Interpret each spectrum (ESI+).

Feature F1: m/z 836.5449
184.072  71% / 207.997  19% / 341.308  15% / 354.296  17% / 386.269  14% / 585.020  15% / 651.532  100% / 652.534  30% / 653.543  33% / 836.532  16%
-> Best ion formula, uncertain: C46H79NO10P+. Elutes at 557 s.

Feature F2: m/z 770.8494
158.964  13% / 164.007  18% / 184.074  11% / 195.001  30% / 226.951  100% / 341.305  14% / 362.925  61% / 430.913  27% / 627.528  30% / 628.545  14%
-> Not annotated. Elutes at 793 s.

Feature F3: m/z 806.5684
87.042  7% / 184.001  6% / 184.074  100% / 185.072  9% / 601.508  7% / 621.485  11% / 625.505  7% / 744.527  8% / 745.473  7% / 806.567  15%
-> Ion C46H81NO8P+, likely [M+H]+ of C46H80NO8P; structure open. Estimated probability 0.84. Elutes at 545 s.
Peak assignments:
184.001: C3H7NO6P+
184.074: C5H15NO4P+
806.567: C46H81NO8P+ precursor

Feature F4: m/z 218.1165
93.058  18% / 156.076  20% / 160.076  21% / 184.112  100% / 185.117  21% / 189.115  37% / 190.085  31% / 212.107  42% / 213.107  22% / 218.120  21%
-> Precursor loses C2H4 to 190.085. Elutes at 368 s.

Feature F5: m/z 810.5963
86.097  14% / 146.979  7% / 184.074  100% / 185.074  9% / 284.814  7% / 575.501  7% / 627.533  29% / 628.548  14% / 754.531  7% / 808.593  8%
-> Best ion formula, uncertain: C44H86NNaO8P+. Likely class: Glycerophospholipids. Estimated probability 0.58. Elutes at 593 s.
Peak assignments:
86.097: C5H12N+

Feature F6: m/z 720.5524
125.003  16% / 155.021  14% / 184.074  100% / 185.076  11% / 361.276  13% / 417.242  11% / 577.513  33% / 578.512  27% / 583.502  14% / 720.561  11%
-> Best ion formula, uncertain: C39H79NO8P+. Estimated probability 0.87. Elutes at 549 s.
Peak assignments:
155.021: C6H5NO4+•
184.074: C5H15NO4P+
361.276: C26H35N+•
578.512: C36H68NO4+ loss of C3H11O4P
720.561: C39H79NO8P+ precursor

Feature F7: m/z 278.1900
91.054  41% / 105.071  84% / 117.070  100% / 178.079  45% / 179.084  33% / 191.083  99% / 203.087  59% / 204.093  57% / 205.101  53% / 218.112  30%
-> Best ion formula, uncertain: C20H24N+. The call may need more than this one scan. Some main peaks are unassigned, so the spectrum may be mixed. Elutes at 678 s.

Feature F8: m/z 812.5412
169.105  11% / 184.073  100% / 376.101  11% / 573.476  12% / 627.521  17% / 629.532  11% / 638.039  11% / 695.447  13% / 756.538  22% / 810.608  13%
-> Probably PC 36:5;O2, C44H78NO10P, as [M+H]+. Estimated probability 0.75. Elutes at 489 s.
Peak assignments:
184.073: C5H15NO4P+
573.476: C36H63NO4+•
627.521: C37H71O7+ loss of C7H8NO3P
629.532: C37H73O7+ loss of C7H6NO3P

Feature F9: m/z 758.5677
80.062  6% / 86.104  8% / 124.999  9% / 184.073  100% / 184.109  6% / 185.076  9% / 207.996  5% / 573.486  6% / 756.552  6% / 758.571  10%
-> Probably PC 34:2, C42H80NO8P, as [M+H]+. Estimated probability 0.75. Elutes at 466 s.
Peak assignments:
124.999: C2H6O4P+
184.073: C5H15NO4P+
184.109: C6H19NO3P+
573.486: C37H65O4+ loss of C5H16NO4P
758.571: C42H81NO8P+ precursor

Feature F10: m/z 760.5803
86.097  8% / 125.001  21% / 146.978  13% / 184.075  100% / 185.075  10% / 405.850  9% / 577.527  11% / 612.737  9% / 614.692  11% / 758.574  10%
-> Best ion formula, uncertain: C42H83NO8P+. This scan alone may not settle the call. Elutes at 801 s.

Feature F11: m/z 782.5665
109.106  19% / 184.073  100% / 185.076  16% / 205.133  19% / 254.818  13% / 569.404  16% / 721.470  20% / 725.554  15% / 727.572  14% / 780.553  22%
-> Best ion formula, uncertain: C44H81NO8P+. Elutes at 487 s.

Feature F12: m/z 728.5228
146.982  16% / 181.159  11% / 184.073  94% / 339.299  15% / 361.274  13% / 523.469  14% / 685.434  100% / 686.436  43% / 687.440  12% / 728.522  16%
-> Best ion formula, uncertain: C40H75NO8P+. Some main peaks are unassigned, so the spectrum may be mixed. Elutes at 563 s.

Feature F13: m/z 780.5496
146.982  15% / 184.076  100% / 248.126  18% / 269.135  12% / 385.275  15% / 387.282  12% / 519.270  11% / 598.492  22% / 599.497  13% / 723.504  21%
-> Tentatively the lipid PC 36:5 (C44H78NO8P, [M+H]+). This scan alone may not settle the call. Estimated probability 0.70. Elutes at 522 s.
Peak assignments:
184.076: C12H10NO+
385.275: C25H37O3+

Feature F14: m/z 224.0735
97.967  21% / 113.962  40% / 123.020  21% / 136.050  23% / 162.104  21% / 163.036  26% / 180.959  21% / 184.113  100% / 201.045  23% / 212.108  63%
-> Unknown. Elutes at 358 s.

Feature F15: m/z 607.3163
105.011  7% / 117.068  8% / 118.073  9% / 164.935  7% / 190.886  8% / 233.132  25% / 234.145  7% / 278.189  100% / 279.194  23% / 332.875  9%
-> Best ion formula, uncertain: C38H43N2O5+. Estimated probability 0.58. Elutes at 299 s.
Peak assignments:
233.132: C18H17+
278.189: C20H24N+

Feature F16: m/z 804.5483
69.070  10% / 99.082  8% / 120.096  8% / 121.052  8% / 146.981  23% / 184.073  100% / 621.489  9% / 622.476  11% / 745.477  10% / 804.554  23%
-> Tentatively the lipid PC 38:7 (C46H78NO8P, [M+H]+). This scan alone may not settle the call. Estimated probability 0.70. Elutes at 560 s.
Peak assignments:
69.070: C5H9+
184.073: C5H15NO4P+
621.489: C41H65O4+ loss of C5H14NO4P
804.554: C46H79NO8P+ precursor

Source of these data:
Instrument: maXis
Preparation in this study: Frozen duodenum extracted with methanol-water (7:3); reverse-phase C18 LC-MS on a Bruker maXis impact HD, electrospray positive mode.
Method: C18 reverse phase, ESI positive, maXis impact HD
Run type: pooled QC
Study: GF vs. SPF Mouse Duodenum
